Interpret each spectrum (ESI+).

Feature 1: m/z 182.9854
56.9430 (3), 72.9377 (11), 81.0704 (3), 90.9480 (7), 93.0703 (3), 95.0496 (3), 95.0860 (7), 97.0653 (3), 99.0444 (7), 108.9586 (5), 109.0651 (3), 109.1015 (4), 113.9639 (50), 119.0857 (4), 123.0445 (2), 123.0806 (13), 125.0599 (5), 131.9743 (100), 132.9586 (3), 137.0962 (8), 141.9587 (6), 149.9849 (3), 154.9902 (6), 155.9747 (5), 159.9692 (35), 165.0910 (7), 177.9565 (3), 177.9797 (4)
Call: Probably not a sample metabolite as such: iron adduct ion, FeC5H7N2O2+. This scan alone may not settle the call. Eluted at 3.5 min.

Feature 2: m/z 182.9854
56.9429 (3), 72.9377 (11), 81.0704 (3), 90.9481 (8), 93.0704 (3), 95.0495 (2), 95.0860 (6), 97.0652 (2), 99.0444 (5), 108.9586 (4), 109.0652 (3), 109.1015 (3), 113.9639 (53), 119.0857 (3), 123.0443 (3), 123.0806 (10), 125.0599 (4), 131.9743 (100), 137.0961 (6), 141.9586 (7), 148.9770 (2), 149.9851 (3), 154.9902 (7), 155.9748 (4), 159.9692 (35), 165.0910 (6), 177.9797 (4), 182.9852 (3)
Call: Probably not a sample metabolite as such: iron adduct ion, FeC5H7N2O2+. This scan alone may not settle the call. Eluted at 3.7 min.

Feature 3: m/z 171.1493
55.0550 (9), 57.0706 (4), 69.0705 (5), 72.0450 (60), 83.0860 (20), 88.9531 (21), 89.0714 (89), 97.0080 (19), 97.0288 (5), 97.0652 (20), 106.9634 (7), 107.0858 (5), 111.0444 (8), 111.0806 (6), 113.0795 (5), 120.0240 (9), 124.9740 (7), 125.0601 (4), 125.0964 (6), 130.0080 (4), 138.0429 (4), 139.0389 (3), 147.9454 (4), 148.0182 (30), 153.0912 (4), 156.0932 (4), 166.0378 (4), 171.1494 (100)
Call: C9H19N2O+; most likely C9H18N2O as [M+H]+. No structure assigned. Eluted at 3.8 min.
Ranked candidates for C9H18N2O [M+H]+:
  3-Cyclohexyl-1,1-dimethylurea, CN(C)C(=O)NC1CCCCC1 0.34
  something else 0.66
Peaks:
  171.1494: C9H19N2O+ precursor
  125.0964: C8H13O+ loss of CH6N2
  111.0806: C7H11O+ loss of C2H8N2
  107.0858: C8H11+ loss of CH8N2O
  97.0652: C6H9O+ loss of C3H10N2
  89.0714: C3H9N2O+ loss of C6H10
  83.0860: C6H11+ loss of C3H8N2O
  72.0450: C3H6NO+ loss of C6H13N
  69.0705: C5H9+
  57.0706: C4H9+
  55.0550: C4H7+

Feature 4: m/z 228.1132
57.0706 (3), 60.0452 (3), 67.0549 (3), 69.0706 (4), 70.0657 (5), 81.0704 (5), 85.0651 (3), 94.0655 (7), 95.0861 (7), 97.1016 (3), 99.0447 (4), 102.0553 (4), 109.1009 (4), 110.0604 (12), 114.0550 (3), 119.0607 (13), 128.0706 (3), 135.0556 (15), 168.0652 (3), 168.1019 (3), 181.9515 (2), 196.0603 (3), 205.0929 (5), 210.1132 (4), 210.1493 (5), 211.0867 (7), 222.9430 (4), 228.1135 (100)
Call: C13H14N3O+; most likely C13H13N3O as [M+H]+. No structure assigned. Eluted at 3.5 min.
Peaks:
  228.1135: C13H14N3O+ precursor
  211.0867: C13H11N2O+ loss of NH3
  135.0556: C7H7N2O+ loss of C6H7N
  119.0607: C7H7N2+
  110.0604: C6H8NO+
  95.0861: C7H11+
  94.0655: C6H8N+
  85.0651: C5H9O+
  81.0704: C6H9+
  70.0657: C4H8N+
  69.0706: C5H9+
  67.0549: C5H7+
  60.0452: C2H6NO+
  57.0706: C4H9+

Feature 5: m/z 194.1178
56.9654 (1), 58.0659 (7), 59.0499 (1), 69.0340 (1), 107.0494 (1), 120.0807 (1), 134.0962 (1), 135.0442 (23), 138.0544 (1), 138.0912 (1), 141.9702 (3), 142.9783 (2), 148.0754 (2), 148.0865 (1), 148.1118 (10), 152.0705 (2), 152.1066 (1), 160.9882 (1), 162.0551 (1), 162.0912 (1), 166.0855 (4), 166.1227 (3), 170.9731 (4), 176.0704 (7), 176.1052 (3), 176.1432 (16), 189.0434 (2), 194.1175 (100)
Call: C11H16NO2+; most likely C11H15NO2 as [M+H]+. No structure assigned. Eluted at 3.5 min.
Peaks:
  194.1175: C11H16NO2+ precursor
  166.1227: C10H16NO+ loss of CO
  162.0912: C10H12NO+ loss of CH4O
  152.1066: C9H14NO+ loss of C2H2O
  152.0705: C8H10NO2+ loss of C3H6
  148.1118: C10H14N+ loss of CH2O2
  148.0754: C9H10NO+ loss of C2H6O
  138.0912: C8H12NO+ loss of C3H4O
  138.0544: C7H8NO2+ loss of C4H8
  135.0442: C8H7O2+ loss of C3H9N
  134.0962: C9H12N+ loss of C2H4O2
  120.0807: C8H10N+ loss of C3H6O2
  107.0494: C7H7O+ loss of C4H9NO
  69.0340: C4H5O+
  59.0499: C3H7O+
  58.0659: C3H8N+

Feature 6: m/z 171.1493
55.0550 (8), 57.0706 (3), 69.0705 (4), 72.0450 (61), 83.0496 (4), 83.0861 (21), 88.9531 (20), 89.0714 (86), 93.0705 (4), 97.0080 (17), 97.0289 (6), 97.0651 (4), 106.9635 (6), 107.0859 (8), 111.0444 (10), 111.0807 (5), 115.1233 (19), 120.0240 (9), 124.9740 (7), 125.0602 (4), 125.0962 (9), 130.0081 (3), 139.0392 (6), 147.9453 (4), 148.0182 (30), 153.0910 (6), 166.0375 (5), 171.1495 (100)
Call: C9H19N2O+; most likely C9H18N2O as [M+H]+. No structure assigned. Eluted at 3.6 min.
Ranked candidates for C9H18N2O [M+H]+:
  3-Cyclohexyl-1,1-dimethylurea, CN(C)C(=O)NC1CCCCC1 0.34
  something else 0.66
Peaks:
  171.1495: C9H19N2O+ precursor
  125.0962: C8H13O+ loss of CH6N2
  115.1233: C6H15N2+ loss of C3H4O
  111.0807: C7H11O+ loss of C2H8N2
  107.0859: C8H11+ loss of CH8N2O
  97.0651: C6H9O+ loss of C3H10N2
  93.0705: C7H9+ loss of C2H10N2O
  89.0714: C3H9N2O+ loss of C6H10
  83.0861: C6H11+ loss of C3H8N2O
  83.0496: C5H7O+ loss of C4H12N2
  72.0450: C3H6NO+ loss of C6H13N
  69.0705: C5H9+
  55.0550: C4H7+

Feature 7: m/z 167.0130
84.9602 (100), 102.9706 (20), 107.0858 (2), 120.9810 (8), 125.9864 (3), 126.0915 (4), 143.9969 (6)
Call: Reads as inorganic or metal-containing ion. Eluted at 3.8 min.

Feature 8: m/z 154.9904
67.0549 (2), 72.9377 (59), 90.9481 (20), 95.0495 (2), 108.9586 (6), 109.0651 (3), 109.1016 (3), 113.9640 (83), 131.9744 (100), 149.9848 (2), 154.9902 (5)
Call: Reads as inorganic or metal-containing ion. Eluted at 3.6 min.

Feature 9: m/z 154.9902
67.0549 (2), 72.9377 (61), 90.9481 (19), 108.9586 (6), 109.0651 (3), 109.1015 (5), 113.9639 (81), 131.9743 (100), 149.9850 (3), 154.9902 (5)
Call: Reads as inorganic or metal-containing ion. Eluted at 3.9 min.

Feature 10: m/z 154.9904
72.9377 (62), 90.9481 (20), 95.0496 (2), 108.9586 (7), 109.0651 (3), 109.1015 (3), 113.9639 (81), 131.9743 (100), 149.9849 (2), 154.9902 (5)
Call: Reads as inorganic or metal-containing ion. Eluted at 3.7 min.

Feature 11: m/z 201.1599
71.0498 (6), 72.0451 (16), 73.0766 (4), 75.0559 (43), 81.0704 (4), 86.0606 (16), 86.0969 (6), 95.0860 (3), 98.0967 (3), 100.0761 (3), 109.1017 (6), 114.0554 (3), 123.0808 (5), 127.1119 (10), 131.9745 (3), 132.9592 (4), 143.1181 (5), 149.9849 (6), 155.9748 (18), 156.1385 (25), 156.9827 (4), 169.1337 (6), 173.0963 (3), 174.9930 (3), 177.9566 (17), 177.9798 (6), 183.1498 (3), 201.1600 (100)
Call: C10H21N2O2+; most likely C10H20N2O2 as [M+H]+. No structure assigned. Eluted at 3.6 min.
Peaks:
  201.1600: C10H21N2O2+ precursor
  183.1498: C10H19N2O+ loss of H2O
  169.1337: C9H17N2O+ loss of CH4O
  156.1385: C9H18NO+ loss of CH3NO
  143.1181: C7H15N2O+ loss of C3H6O
  127.1119: C8H15O+ loss of C2H6N2O
  123.0808: C8H11O+ loss of C2H10N2O
  114.0554: C5H8NO2+ loss of C5H13N
  109.1017: C8H13+ loss of C2H8N2O2
  100.0761: C5H10NO+
  98.0967: C6H12N+
  95.0860: C7H11+
  86.0969: C5H12N+
  86.0606: C4H8NO+
  81.0704: C6H9+
  75.0559: C2H7N2O+
  73.0766: C3H9N2+
  72.0451: C3H6NO+
  71.0498: C4H7O+

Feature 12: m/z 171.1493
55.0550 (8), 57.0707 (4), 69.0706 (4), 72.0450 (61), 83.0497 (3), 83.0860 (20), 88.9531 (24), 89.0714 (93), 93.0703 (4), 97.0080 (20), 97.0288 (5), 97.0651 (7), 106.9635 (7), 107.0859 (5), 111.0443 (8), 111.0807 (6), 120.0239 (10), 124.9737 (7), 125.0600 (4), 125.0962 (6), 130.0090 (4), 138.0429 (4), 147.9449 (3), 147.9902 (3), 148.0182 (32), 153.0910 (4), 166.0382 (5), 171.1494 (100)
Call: C9H19N2O+; most likely C9H18N2O as [M+H]+. No structure assigned. Eluted at 3.9 min.
Ranked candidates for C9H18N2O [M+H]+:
  3-Cyclohexyl-1,1-dimethylurea, CN(C)C(=O)NC1CCCCC1 0.34
  something else 0.66
Peaks:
  171.1494: C9H19N2O+ precursor
  125.0962: C8H13O+ loss of CH6N2
  111.0807: C7H11O+ loss of C2H8N2
  107.0859: C8H11+ loss of CH8N2O
  97.0651: C6H9O+ loss of C3H10N2
  93.0703: C7H9+ loss of C2H10N2O
  89.0714: C3H9N2O+ loss of C6H10
  83.0860: C6H11+ loss of C3H8N2O
  72.0450: C3H6NO+ loss of C6H13N
  69.0706: C5H9+
  57.0707: C4H9+
  55.0550: C4H7+

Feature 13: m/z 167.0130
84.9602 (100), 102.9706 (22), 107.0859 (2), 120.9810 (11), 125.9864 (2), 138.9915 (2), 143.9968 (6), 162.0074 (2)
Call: Reads as inorganic or metal-containing ion. Eluted at 3.6 min.

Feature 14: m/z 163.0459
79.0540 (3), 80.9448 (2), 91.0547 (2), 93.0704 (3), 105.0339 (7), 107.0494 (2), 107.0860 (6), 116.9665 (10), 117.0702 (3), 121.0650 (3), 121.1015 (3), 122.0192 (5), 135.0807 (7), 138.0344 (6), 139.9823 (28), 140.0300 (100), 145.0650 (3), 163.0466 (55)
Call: No confident formula. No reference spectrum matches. Eluted at 3.7 min.

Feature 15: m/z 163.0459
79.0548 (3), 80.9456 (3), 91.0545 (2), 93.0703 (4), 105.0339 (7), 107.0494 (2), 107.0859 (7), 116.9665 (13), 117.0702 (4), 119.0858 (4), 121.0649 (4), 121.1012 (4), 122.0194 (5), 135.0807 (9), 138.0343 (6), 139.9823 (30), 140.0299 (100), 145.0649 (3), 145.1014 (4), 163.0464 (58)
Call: No confident formula. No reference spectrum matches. Eluted at 3.8 min.

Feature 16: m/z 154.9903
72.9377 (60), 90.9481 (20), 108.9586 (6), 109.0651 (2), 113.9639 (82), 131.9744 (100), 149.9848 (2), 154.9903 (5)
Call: Reads as inorganic or metal-containing ion. Eluted at 3.8 min.

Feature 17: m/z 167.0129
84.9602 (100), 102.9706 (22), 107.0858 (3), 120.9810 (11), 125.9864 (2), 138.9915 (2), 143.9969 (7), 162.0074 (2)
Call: Reads as inorganic or metal-containing ion. Eluted at 3.7 min.

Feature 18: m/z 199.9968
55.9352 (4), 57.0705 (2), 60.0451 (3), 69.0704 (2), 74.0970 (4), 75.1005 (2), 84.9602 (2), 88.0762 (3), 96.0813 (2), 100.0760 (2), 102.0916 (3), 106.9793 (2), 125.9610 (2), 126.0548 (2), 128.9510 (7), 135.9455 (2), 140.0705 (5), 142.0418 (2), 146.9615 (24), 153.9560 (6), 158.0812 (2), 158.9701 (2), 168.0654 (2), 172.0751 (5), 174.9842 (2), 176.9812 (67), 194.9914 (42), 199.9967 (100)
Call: Probably not a sample metabolite as such: iron adduct ion, FeC2H9N4O2Na+. Eluted at 3.5 min.

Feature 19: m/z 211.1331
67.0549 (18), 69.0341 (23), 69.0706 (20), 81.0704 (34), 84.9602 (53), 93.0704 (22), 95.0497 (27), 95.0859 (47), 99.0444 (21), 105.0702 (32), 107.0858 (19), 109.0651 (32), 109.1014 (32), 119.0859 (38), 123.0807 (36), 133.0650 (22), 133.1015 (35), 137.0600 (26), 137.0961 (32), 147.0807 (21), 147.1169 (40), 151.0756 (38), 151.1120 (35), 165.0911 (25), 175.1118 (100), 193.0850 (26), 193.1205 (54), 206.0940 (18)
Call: C12H19O3+; most likely C12H18O3 as [M+H]+. No structure assigned. Eluted at 3.5 min.
Peaks:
  175.1118: C12H15O+ loss of 2 H2O
  165.0911: C10H13O2+ loss of C2H6O
  151.1120: C10H15O+ loss of C2H4O2
  151.0756: C9H11O2+ loss of C3H8O
  147.1169: C11H15+ loss of CH2O2 + H2O
  147.0807: C10H11O+ loss of C2H8O2
  137.0961: C9H13O+ loss of C3H6O2
  137.0600: C8H9O2+ loss of C4H10O
  133.1015: C10H13+ loss of C2H6O3
  133.0650: C9H9O+ loss of C3H10O2
  123.0807: C8H11O+ loss of C4H8O2
  119.0859: C9H11+ loss of C3H8O3
  109.1014: C8H13+
  109.0651: C7H9O+
  107.0858: C8H11+
  105.0702: C8H9+
  99.0444: C5H7O2+
  95.0859: C7H11+
  95.0497: C6H7O+
  93.0704: C7H9+
  81.0704: C6H9+
  69.0706: C5H9+
  69.0341: C4H5O+
  67.0549: C5H7+

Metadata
Source given for the study: environmental samples
Method: laboratory 7
Material: algae extract
Extract: PPL solid-phase extraction
Study: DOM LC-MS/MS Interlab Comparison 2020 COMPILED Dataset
